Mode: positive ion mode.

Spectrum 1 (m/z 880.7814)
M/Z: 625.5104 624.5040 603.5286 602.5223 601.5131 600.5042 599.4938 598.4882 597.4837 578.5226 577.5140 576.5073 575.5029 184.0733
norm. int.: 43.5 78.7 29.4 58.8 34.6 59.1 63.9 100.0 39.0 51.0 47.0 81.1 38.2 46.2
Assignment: No formula scored well. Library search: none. Eluted at 70.7 min.

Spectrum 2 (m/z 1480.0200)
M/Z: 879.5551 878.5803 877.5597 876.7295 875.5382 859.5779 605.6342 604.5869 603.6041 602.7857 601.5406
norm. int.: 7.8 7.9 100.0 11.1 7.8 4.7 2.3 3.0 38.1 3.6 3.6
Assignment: Best ion formula, uncertain: C81H150NaO17P2+. A better scan would help confirm this. Some main peaks are unassigned, so the spectrum may be mixed. Eluted at 67.4 min.

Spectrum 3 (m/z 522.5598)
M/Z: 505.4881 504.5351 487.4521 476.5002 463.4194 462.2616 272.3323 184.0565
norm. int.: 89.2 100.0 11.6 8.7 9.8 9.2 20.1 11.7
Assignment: Best ion formula, uncertain: C35H72NO+. A better scan would help confirm this. Eluted at 67.7 min.

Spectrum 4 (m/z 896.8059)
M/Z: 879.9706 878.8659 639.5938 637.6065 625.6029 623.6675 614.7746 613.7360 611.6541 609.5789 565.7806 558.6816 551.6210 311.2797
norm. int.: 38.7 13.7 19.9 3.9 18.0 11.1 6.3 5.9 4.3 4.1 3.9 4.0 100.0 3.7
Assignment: Best ion formula, uncertain: C58H106NO5+. A better scan would help confirm this. Eluted at 71.8 min.

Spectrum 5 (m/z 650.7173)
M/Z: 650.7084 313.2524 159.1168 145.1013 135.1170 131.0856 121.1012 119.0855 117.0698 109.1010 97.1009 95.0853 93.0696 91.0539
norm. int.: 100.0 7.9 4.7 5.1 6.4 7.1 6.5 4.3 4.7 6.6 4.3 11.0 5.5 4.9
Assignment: Likely inorganic or metal-containing ion. A better scan would help confirm this. Estimated probability 0.78. Eluted at 70.3 min.

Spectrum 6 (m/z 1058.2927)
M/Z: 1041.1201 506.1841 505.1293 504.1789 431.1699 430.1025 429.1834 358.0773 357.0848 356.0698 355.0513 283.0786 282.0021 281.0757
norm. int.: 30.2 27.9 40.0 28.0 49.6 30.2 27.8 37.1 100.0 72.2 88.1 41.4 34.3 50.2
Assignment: Likely siloxane background ion. A better scan would help confirm this. Estimated probability 0.93. Eluted at 68.3 min.

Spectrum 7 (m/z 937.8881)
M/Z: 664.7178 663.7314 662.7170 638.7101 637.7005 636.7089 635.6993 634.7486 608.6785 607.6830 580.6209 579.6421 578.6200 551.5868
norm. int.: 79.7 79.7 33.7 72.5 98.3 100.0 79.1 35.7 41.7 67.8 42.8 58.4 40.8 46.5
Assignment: Best ion formula, uncertain: C58H117N2O6+. Another ion of the same compound would help confirm this. Eluted at 73.2 min.

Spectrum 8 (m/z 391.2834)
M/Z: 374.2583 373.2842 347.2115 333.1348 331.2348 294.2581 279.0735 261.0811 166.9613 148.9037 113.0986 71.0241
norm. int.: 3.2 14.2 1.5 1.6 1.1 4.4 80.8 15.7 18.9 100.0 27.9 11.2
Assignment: Best ion formula, uncertain: C24H39O4+. A better scan would help confirm this. Some main peaks are unassigned, so the spectrum may be mixed. Eluted at 68.4 min.

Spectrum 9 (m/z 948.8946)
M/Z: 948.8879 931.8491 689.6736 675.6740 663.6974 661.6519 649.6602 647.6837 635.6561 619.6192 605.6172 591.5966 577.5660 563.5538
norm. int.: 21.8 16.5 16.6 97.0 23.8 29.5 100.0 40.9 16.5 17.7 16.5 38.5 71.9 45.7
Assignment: Best ion formula, uncertain: C60H118NO6+. Eluted at 73.4 min.

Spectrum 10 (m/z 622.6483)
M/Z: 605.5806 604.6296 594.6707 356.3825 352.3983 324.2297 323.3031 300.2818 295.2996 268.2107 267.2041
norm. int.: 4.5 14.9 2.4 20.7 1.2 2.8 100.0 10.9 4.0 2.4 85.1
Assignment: Best ion formula, uncertain: C41H84NO2+. A better scan would help confirm this. Some main peaks are unassigned, so the spectrum may be mixed. Eluted at 67.8 min.

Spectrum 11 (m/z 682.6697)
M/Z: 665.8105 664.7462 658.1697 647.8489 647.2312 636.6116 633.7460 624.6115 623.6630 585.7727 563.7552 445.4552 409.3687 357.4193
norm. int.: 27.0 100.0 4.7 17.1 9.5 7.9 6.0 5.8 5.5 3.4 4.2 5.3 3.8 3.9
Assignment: Likely inorganic or metal-containing ion. Estimated probability 0.65. Eluted at 68.1 min.

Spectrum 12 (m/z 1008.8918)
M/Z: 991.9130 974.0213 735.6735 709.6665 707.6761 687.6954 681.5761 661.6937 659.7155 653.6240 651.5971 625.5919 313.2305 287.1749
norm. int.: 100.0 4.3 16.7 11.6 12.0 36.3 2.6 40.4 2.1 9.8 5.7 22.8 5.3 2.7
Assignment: Best ion formula, uncertain: C65H118NO6+. Eluted at 72.4 min.

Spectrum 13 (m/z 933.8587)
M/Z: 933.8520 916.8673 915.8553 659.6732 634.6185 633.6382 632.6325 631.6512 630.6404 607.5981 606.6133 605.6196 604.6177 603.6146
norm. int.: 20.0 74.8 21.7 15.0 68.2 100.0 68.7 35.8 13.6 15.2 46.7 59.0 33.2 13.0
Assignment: Best ion formula, uncertain: C58H113N2O6+. A better scan would help confirm this. Eluted at 72.0 min.

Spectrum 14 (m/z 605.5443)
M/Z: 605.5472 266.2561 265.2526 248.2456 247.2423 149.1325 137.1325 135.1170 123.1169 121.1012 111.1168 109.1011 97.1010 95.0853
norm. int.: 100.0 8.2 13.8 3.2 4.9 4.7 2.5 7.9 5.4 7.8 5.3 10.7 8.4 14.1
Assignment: Fragments with one fitting formula: 149.1325 C11H17+, 137.1325 C10H17+, 135.1170 C10H15+, 123.1169 C9H15+, 121.1012 C9H13+, 111.1168 C8H15+, 109.1011 C8H13+, 97.1010 C7H13+, 95.0853 C7H11+. No formula scored well. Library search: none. Eluted at 71.2 min.

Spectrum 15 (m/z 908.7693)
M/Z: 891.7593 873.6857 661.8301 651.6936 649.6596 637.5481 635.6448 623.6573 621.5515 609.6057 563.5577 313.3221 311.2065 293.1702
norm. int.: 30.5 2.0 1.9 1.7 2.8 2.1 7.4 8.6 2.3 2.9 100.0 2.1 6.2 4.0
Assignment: Best ion formula, uncertain: C58H102NO6+. A better scan would help confirm this. Eluted at 69.9 min.

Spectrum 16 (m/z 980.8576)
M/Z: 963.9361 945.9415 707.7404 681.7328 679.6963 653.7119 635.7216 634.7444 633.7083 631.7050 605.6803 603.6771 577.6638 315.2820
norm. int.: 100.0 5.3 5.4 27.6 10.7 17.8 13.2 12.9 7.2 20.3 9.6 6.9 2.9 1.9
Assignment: Best ion formula, uncertain: C63H114NO6+. A better scan would help confirm this. Eluted at 71.7 min.

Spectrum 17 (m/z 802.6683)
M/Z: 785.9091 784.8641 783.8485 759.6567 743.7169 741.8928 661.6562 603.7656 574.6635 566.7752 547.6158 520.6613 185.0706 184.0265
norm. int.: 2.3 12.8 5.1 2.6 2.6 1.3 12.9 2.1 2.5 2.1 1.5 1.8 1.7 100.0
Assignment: Best ion formula, uncertain: C46H93NO7P+. A better scan would help confirm this. Some main peaks are unassigned, so the spectrum may be mixed. Eluted at 68.8 min.

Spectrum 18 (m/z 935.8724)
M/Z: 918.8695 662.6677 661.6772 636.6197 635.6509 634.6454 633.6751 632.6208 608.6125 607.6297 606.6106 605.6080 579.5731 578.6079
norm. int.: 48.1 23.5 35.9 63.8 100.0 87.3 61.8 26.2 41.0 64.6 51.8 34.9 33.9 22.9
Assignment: Best ion formula, uncertain: C58H115N2O6+. Another ion of the same compound would help confirm this. Eluted at 72.5 min.

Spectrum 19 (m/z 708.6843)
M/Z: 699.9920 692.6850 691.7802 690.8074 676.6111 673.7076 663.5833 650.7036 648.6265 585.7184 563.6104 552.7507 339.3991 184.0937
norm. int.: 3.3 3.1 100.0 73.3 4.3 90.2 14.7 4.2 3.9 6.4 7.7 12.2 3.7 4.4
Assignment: Best ion formula, uncertain: C45H90NO4+. A better scan would help confirm this. Some main peaks are unassigned, so the spectrum may be mixed. Eluted at 68.4 min.

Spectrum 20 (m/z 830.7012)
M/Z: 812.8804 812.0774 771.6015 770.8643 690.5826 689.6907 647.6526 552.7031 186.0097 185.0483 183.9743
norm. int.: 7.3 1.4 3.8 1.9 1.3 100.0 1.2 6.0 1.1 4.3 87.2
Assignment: Best ion formula, uncertain: C48H97NO7P+. A better scan would help confirm this. Eluted at 67.9 min.

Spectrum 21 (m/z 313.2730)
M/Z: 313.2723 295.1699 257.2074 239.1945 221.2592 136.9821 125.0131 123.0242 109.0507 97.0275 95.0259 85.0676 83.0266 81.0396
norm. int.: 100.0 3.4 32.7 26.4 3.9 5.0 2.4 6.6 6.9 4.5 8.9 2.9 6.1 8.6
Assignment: Composition C19H37O3+; not identified further. A better scan would help confirm this. Eluted at 69.4 min.

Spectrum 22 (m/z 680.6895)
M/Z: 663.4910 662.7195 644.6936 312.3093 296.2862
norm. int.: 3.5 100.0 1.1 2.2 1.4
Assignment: Likely inorganic or metal-containing ion. Estimated probability 0.65. Eluted at 67.5 min.

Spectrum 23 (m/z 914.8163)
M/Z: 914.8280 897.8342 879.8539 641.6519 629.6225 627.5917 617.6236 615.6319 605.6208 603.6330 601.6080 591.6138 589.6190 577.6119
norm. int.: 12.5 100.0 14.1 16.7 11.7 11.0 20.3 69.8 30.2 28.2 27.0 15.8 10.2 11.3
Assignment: Best ion formula, uncertain: C58H108NO6+. Eluted at 71.0 min.

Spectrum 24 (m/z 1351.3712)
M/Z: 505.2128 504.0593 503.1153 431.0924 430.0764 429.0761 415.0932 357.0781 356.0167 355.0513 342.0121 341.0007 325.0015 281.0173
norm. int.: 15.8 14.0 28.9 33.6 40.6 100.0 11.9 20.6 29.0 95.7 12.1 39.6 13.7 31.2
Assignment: Likely siloxane background ion. A better scan would help confirm this. Estimated probability 0.93. Eluted at 70.4 min.

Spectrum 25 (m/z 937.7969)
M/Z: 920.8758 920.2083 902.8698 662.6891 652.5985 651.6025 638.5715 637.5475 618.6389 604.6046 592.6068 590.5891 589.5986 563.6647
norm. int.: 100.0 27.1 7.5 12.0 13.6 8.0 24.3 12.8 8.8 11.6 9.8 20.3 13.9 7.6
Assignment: Best ion formula, uncertain: C59H105N2O6+. Another ion of the same compound would help confirm this. Eluted at 70.2 min.

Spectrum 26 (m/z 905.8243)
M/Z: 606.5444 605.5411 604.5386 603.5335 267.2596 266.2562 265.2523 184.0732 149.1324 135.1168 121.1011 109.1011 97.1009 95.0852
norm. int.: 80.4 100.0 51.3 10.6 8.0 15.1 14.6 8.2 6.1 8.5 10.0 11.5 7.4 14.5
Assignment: Fragments with one fitting formula: 149.1324 C11H17+, 135.1168 C10H15+, 121.1011 C9H13+, 109.1011 C8H13+, 97.1009 C7H13+, 95.0852 C7H11+. No formula scored well. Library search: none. Eluted at 71.2 min.

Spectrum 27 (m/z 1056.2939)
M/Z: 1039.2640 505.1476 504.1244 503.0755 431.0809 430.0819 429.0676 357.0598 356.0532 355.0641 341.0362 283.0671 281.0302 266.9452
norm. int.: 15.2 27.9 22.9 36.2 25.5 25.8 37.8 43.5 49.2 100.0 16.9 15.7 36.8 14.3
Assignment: Likely siloxane background ion. A better scan would help confirm this. Estimated probability 0.93. Eluted at 68.2 min.

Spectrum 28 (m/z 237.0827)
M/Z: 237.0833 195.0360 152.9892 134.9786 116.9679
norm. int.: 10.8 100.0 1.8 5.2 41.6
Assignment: Likely calcium adduct ion: CaC8H21O3S+. Estimated probability 0.93. Eluted at 68.3 min.

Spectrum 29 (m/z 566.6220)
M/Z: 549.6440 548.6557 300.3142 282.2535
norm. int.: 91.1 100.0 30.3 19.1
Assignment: Composition C38H80NO+; not identified further. A better scan would help confirm this. Eluted at 69.0 min.

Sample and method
Organism: Homo sapiens
Mass spectrometer: LTQ Orbitrap Velos
Treatment: MERS-CoV expressing RFP infection
Method: lipidomics, positive mode
Time: 0 hours
Material: Calu-3 2B4 cells
Study: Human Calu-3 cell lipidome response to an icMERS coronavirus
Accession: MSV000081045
